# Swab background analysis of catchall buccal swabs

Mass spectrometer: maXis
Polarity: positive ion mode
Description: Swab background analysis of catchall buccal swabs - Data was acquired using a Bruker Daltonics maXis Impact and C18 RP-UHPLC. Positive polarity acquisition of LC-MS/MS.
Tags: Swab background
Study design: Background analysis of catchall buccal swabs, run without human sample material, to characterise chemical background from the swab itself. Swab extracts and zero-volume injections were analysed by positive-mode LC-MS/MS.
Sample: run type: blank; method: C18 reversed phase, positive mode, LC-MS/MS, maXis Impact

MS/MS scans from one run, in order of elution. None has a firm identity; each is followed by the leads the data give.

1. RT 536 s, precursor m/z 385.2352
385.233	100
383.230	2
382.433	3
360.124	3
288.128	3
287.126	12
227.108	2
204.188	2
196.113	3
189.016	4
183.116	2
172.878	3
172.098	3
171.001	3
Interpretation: Ion formula probably C22H34NaO4+.

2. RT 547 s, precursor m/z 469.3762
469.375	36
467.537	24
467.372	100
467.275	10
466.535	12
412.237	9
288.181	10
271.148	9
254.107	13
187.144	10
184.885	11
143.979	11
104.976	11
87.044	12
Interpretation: Low-mass fragments fit 87.044 C4H7O2+. Formula: undetermined. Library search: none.

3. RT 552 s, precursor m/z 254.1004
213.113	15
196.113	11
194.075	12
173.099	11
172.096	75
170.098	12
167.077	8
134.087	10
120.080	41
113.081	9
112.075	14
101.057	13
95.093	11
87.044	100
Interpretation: Low-mass fragments fit 87.044 C4H7O2+. Tentative formulas, best first: C12H16NO5+ 0.29. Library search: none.

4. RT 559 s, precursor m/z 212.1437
212.142	46	precursor
173.097	15
172.085	11
171.097	12
169.087	40
146.087	16
129.053	10
124.057	10
121.084	14
120.081	100	C8H10N+ loss of C7H8
111.036	10
93.073	10
93.056	10
86.059	18
Interpretation: Ion C15H18N+, likely [M+H]+ of C15H17N; structure open. Estimated probability 0.80.
Candidates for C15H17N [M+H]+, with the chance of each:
- N-phenyl-4-propan-2-ylaniline, CC(C)c1ccc(Nc2ccccc2)cc1 (0.10)
- other (0.90)

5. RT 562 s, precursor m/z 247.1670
189.114	6	C10H13N4+ loss of C2H6N2
172.093	5
165.113	11	C8H13N4+ loss of C4H6N2
148.086	40	C8H10N3+ loss of C4H9N3
125.089	6
124.087	100	C6H10N3+ loss of C6H9N3
124.065	5
107.061	17	C6H7N2+ loss of C6H12N4
101.061	5
87.045	7
Interpretation: Ion formula probably C12H19N6+. Estimated probability 0.74.

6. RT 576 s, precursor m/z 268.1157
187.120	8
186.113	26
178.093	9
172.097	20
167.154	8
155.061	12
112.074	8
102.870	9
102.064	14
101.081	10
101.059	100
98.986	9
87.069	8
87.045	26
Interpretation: Low-mass fragments fit 87.045 C4H7O2+. Formula: undetermined. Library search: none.

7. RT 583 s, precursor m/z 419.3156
417.260	11
404.291	11
254.102	23
212.153	10
202.111	10
194.077	17
175.113	10	C12H15O+
172.095	20
171.142	36
150.025	23
149.023	100	C8H5O3+
121.027	10	C7H5O2+
90.975	9
87.043	15	C4H7O2+
Interpretation: Ion formula probably C26H43O4+. Class: Benzene and substituted derivatives. Estimated probability 0.68.

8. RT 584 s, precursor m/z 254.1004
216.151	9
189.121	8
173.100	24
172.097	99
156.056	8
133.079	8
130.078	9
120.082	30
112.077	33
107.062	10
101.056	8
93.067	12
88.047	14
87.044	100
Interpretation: Low-mass fragments fit 87.044 C4H7O2+. Formula: undetermined. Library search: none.

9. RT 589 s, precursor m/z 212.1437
212.144	62	precursor
170.096	14	C12H12N+ loss of C3H6
169.090	26
168.083	12	C12H10N+ loss of C3H8
153.069	19	C12H9+ loss of C3H9N
135.103	11
121.082	16
120.113	10
120.081	100	C8H10N+ loss of C7H8
117.065	14
106.068	13
103.059	10
95.012	10
93.058	10
Interpretation: Ion C15H18N+, likely [M+H]+ of C15H17N; structure open. Estimated probability 0.85.

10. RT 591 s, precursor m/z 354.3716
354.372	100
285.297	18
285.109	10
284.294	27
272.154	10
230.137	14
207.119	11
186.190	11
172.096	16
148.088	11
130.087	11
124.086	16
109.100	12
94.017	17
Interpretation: The ion is C23H48NO+. This scan alone may not settle the call.

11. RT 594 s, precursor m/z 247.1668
189.114	7	C10H13N4+ loss of C2H6N2
166.116	7
165.112	9	C8H13N4+ loss of C4H6N2
149.088	14
149.071	6
148.088	24	C8H10N3+ loss of C4H9N3
144.102	7
130.088	5
126.092	7
124.087	100	C6H10N3+ loss of C6H9N3
107.061	12	C6H7N2+ loss of C6H12N4
101.062	8
87.044	8
83.062	7	C4H7N2+ loss of C8H12N4
Interpretation: Ion formula probably C12H19N6+. This scan alone may not settle the call. Estimated probability 0.73.

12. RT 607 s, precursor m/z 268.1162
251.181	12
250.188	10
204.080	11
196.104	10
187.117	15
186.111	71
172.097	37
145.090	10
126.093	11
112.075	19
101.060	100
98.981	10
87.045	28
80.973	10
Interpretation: Low-mass fragments fit 126.093 C7H12NO+, 87.045 C4H7O2+. Tentative formulas, best first: C13H18NO5+ 0.42. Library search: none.

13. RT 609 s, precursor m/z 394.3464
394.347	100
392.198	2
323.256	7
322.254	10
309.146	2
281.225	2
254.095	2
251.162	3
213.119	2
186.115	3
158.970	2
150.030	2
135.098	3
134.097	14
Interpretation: Tentatively DODPA, CC(C)(C)CC(C)(C)c1ccc(Nc2ccc(C(C)(C)CC(C)(C)C)cc2)cc1 or a related isomer (C28H43N, [M+H]+).

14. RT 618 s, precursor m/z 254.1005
254.103	7	precursor
212.136	6
211.139	6
197.108	6
173.096	12
172.098	49	C8H14NO3+ loss of C2H3NaO2
133.086	6	C6H13O3+ loss of C4H4NNaO2
121.092	7
120.078	15	C6H11NNa+ loss of C4H6O5
112.075	9
102.089	6
93.071	6	C7H9+ loss of C3H8NNaO5
89.049	6
87.044	100	C4H7O2+ loss of C6H10NNaO3
Interpretation: Ion formula probably C10H17NNaO5+. This ion alone may not settle the call. Estimated probability 0.65.

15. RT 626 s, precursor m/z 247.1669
205.991	7
191.083	7
165.111	16
148.086	24	C8H10N3+ loss of C4H9N3
146.094	7
130.087	28
125.087	10
124.087	100	C6H10N3+ loss of C6H9N3
112.075	8
109.060	6
108.070	6
107.062	11	C6H7N2+ loss of C6H12N4
101.059	16
87.044	11
Interpretation: The ion is C12H19N6+. This scan alone may not settle the call. Estimated probability 0.90.

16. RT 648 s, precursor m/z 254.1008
254.104	10
194.083	10	C10H12NO3+ loss of H5NaO2
173.103	7
172.096	92
170.096	9
170.025	11
144.097	8
134.960	8
123.084	7
120.082	9	C8H10N+ loss of C2H7NaO5
120.079	10	C6H11NNa+ loss of C4H6O5
112.076	27	C6H10NO+ loss of C4H7NaO4
88.048	16
87.045	100	C4H7O2+ loss of C6H10NNaO3
Interpretation: Ion C10H17NNaO5+, likely [M+Na]+ of C10H17NO5; structure open. Class: Carboxylic acids and derivatives. This scan alone may not settle the call. Estimated probability 0.73.
Candidates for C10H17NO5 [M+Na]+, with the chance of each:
- 2-[acetyl(2-acetyloxyethyl)amino]ethyl acetate, CC(=O)OCCN(CCOC(C)=O)C(C)=O (0.37)
- other (0.63)

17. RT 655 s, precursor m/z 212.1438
212.144	36	precursor
198.088	13
195.051	11
172.077	12
171.100	16
170.096	18	C12H12N+ loss of C3H6
169.084	13
150.067	10
135.105	13
121.082	19
120.081	100	C8H10N+ loss of C7H8
119.079	21
93.071	10	C7H9+ loss of C8H9N
93.055	13
Interpretation: Ion C15H18N+, likely [M+H]+ of C15H17N; structure open. Estimated probability 0.82.
Candidates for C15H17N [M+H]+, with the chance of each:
- N-phenyl-4-propan-2-ylaniline, CC(C)c1ccc(Nc2ccccc2)cc1 (0.31)
- N-phenyl-3-propan-2-ylaniline, CC(C)c1cccc(Nc2ccccc2)c1 (0.03)
- other (0.66)

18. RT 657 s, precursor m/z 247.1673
205.115	10
172.098	8
165.117	9
163.128	8
148.087	32
147.059	9
134.072	7
130.087	14
126.098	8
125.090	17
124.087	100
107.062	15
101.061	13	C5H9O2+ loss of C11H14
87.045	14	C4H7O2+ loss of C12H16
Interpretation: Ion formula probably C16H23O2+. Estimated probability 0.53.

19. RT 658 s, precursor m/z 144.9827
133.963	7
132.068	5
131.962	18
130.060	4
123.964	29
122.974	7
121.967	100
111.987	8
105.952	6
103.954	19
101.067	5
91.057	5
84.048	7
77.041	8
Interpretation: Likely inorganic or metal-containing ion. Estimated probability 0.80.

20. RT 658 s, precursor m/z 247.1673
223.001	5
206.142	10	C10H16N5+ loss of C2H3N
189.112	5	C10H13N4+ loss of C2H6N2
172.097	5
165.114	7	C8H13N4+ loss of C4H6N2
149.090	7
148.088	23	C8H10N3+ loss of C4H9N3
136.085	7
130.085	14
125.092	10
124.087	100	C6H10N3+ loss of C6H9N3
121.074	5	C7H9N2+ loss of C5H10N4
107.061	18	C6H7N2+ loss of C6H12N4
101.062	7
Interpretation: Ion formula probably C12H19N6+. This scan alone may not settle the call. Estimated probability 0.73.
